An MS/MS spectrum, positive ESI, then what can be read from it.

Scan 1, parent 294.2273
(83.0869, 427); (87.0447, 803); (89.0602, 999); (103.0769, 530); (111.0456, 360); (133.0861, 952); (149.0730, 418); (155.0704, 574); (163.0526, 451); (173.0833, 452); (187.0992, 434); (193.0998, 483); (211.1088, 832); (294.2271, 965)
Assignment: Ion C14H32NO5+, likely [M+NH4]+ of C14H28O5; structure open. Eluted at 2.9 min.

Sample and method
Species: Homo sapiens
Instrument: Q Exactive
Study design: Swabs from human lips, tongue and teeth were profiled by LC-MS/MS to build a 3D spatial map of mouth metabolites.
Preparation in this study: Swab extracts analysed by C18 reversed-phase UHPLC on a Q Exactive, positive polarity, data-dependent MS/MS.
Method: C18 RP-UHPLC, Q Exactive, positive mode
Material: mouth swab
Project: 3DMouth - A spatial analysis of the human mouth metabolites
Keywords: Human, Swab, Mouth, Teeth
